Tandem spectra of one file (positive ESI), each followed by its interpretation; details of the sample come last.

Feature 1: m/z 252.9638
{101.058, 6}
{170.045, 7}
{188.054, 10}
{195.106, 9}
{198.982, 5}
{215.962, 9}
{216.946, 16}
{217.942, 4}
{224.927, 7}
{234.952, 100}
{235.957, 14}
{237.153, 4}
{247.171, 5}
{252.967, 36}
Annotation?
Likely inorganic or metal-containing ion. RT 77 s.

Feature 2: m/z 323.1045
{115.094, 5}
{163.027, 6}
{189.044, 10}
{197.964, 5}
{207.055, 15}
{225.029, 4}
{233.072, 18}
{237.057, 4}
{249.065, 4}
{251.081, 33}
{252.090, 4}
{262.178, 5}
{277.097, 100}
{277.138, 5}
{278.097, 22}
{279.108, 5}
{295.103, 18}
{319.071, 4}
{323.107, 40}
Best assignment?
Tentative composition C18H15N2O4+. This scan alone may not settle the call. RT 86 s.
Chance of each structure for C18H14N2O4 [M+H]+: CC(C(=O)O)N1C(=O)c2ccccc2N2C(=O)c3ccccc3C21 (in silico), p=12%; none of these, p=88%
Peak formulas, by exact mass: 207.055: C13H7N2O+; 233.072: C15H9N2O+; 237.057: C15H9O3+; 249.065: C15H9N2O2+; 251.081: C15H11N2O2+; 277.097: C17H13N2O2+; 323.107: precursor

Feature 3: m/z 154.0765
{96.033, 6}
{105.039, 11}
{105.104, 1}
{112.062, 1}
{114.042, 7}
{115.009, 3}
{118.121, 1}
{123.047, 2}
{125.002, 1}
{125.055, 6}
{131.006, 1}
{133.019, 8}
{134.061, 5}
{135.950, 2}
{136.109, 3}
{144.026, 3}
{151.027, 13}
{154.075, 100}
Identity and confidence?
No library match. Formula: undetermined. Small ions: 105.104 C4H13N2O+. RT 51 s.

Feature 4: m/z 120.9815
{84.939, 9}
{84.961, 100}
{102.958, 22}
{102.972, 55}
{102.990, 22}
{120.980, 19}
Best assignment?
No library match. Formula: undetermined. Precursor loses H2O to 102.972, 2 H2O to 84.961. RT 71 s.

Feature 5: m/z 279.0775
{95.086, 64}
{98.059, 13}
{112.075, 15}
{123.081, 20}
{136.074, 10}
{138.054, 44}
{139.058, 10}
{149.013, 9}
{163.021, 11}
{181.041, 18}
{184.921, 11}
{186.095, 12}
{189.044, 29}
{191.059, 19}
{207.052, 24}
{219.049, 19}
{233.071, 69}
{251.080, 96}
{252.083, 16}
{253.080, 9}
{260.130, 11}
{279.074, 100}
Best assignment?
Tentative composition C16H11N2O3+. This scan alone may not settle the call. RT 47 s.

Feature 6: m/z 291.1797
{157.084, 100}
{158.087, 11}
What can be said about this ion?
Tentative composition C12H28NaO6+. This scan alone may not settle the call. RT 47 s.
Peak formulas, by exact mass: 157.084: C6H14NaO3+

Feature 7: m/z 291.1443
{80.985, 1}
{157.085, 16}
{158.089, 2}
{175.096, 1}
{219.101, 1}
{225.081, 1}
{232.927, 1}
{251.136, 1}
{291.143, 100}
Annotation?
Ion C11H24NaO7+, likely [M+Na]+ of C11H24O7; structure open. This ion alone may not settle the call. RT 83 s.
Peak formulas, by exact mass: 175.096: C8H15O4+; 291.143: precursor

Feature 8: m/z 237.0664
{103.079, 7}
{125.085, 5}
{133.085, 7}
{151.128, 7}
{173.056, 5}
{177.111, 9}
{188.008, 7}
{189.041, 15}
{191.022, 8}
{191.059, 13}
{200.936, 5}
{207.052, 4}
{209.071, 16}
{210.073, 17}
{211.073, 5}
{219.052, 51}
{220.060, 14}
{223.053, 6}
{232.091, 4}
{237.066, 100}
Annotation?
Tentative composition C14H9N2O2+. This scan alone may not settle the call. RT 79 s.

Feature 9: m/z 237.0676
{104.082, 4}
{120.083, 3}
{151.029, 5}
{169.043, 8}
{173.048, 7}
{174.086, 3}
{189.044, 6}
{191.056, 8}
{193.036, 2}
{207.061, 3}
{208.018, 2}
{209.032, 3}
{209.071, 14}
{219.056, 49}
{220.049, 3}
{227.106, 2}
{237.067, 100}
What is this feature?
Ion C14H9N2O2+, likely [M+H]+ of C14H8N2O2; structure open. This scan alone may not settle the call. RT 55 s.
Chance of each structure for C14H8N2O2 [M+H]+: O=c1[nH]c2cc3c4c(cccc4c2[nH]c1=O)C=C3, p=22%; O=c1ccc2nc(O)cc3c4ccccc4n1c23, p=9%; O=c1cccc(C#CC#Cc2cccc(=O)[nH]2)[nH]1, p=7%; none of these, p=62%
Peak formulas, by exact mass: 209.071: C13H9N2O+; 237.067: precursor

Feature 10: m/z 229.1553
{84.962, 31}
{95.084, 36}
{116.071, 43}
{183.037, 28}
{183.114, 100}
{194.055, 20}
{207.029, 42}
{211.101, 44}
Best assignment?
Ion C11H21N2O3+, likely [M+H]+ of C11H20N2O3; structure open. Likely class: Carboxylic acids and derivatives. This scan alone may not settle the call. RT 66 s.
Peak formulas, by exact mass: 95.084: C7H11+; 116.071: C5H10NO2+; 183.114: C9H15N2O2+

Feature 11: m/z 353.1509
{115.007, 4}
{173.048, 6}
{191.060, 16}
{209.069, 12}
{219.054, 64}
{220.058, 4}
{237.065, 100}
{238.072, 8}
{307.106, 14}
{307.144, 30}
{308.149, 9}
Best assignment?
Tentative composition C20H21N2O4+. RT 47 s.
Peak formulas, by exact mass: 191.060: C13H7N2+; 237.065: C14H9N2O2+; 307.106: C18H15N2O3+; 307.144: C19H19N2O2+

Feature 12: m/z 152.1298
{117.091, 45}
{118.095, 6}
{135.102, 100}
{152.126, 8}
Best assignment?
Ion C6H18NO3+, likely [M+NH4]+ of C6H14O3; structure open. Likely class: Organooxygen compounds. RT 55 s.
Chance of each structure for C6H14O3 [M+NH4]+: 1,1'-oxydi-2-propanol, CC(O)COCC(C)O, p=17%; poly(propylene glycol) macromolecule, CC(O)COC(C)CO, p=12%; 3-(3-hydroxypropoxy)propan-1-ol, OCCCOCCCO, p=7%; none of these, p=64%
Peak formulas, by exact mass: 117.091: C6H13O2+; 135.102: C6H15O3+; 152.126: precursor

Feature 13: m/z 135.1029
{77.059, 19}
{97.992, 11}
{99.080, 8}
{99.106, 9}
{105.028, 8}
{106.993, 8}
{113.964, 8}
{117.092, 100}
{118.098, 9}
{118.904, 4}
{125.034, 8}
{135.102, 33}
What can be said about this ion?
Ion C6H15O3+, likely [M+H]+ of C6H14O3; structure open. Likely class: Organooxygen compounds. This scan alone may not settle the call. RT 52 s.
Peak formulas, by exact mass: 77.059: C3H9O2+; 99.080: C6H11O+; 117.092: C6H13O2+; 135.102: precursor

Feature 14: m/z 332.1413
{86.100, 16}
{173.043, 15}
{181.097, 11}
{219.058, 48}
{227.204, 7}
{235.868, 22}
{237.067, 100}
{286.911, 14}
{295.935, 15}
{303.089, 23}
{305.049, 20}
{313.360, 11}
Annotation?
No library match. Tentative formulas, best first: C17H22N3O2S+ (41% of fragment height). RT 79 s.

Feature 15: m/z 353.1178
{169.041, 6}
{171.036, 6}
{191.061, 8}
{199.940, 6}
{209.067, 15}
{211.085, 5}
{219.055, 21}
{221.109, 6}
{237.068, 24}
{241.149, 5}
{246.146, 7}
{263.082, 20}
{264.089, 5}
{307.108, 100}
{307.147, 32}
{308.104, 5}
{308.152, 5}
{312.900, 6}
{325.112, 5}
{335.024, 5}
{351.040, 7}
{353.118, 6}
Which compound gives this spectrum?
Tentative composition C19H17N2O5+. This scan alone may not settle the call. RT 81 s.
Peak formulas, by exact mass: 191.061: C13H7N2+; 211.085: C13H11N2O+; 221.109: C15H13N2+; 237.068: C14H9N2O2+; 263.082: C16H11N2O2+; 264.089: C13H14NO5+; 307.108: C18H15N2O3+

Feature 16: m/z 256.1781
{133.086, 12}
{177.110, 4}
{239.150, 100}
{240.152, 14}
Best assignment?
[M+NH4]+ of C10H22O6, probably pentaethylene glycol, OCCOCCOCCOCCOCCO. This scan alone may not settle the call. RT 82 s.
Chance of each structure for C10H22O6 [M+NH4]+: pentaethylene glycol, OCCOCCOCCOCCOCCO, p=80%; none of these, p=20%
Peak formulas, by exact mass: 133.086: C6H13O3+; 177.110: C8H17O4+; 239.150: C10H23O6+

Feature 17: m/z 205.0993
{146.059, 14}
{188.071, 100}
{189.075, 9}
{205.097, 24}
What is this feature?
[M+H]+ of C11H12N2O2, probably Tryptophan, NC(Cc1c[nH]c2ccccc12)C(=O)O. This scan alone may not settle the call. RT 65 s.
Chance of each structure for C11H12N2O2 [M+H]+: Tryptophan, NC(Cc1c[nH]c2ccccc12)C(=O)O, p=70%; none of these, p=30%
Peak formulas, by exact mass: 146.059: C9H8NO+; 188.071: C11H10NO2+; 205.097: precursor

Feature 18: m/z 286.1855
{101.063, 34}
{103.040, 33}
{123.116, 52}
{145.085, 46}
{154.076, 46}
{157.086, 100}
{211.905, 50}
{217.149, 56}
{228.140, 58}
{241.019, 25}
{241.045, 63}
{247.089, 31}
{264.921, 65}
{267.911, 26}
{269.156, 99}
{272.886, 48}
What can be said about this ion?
Ion formula C11H28NO7+; adduct and structure open. This scan alone may not settle the call. Some main peaks are unassigned, so the spectrum may be mixed. RT 71 s.

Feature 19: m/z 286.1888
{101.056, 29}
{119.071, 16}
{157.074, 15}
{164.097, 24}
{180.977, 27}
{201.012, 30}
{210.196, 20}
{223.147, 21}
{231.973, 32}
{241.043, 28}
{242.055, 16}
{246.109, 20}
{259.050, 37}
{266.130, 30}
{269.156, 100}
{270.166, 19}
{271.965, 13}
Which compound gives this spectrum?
Tentative composition C11H28NO7+. This scan alone may not settle the call. Some main peaks are unassigned, so the spectrum may be mixed. RT 69 s.

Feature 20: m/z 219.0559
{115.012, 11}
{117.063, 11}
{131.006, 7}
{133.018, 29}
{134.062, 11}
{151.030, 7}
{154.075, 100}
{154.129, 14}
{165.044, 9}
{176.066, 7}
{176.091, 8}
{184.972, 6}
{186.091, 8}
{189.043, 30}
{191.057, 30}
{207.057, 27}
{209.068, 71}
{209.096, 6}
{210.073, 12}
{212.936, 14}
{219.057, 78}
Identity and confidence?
Reads as calcium adduct ion (CaC7H15O5+). This scan alone may not settle the call. RT 63 s.

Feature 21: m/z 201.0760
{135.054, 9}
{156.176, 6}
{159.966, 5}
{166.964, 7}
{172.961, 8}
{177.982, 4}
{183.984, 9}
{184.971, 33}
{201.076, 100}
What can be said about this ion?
Likely inorganic or metal-containing ion. This scan alone may not settle the call. RT 68 s.

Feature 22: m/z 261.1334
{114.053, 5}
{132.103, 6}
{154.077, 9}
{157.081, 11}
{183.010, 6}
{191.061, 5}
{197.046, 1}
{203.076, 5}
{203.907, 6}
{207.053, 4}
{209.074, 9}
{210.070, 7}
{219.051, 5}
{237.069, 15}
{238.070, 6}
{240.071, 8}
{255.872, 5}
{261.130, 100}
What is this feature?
Tentative composition C10H22NaO6+. This ion alone may not settle the call. RT 73 s.

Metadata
Species: Homo sapiens
Acquired on: maXis
Sample metadata: material: facial skin swab; clinical group: healthy; method: C18 reverse phase, ESI positive, maXis; extract: ethanol-water 1:1
Data set: Shiseido skin samples
Keywords: skin, beauty products
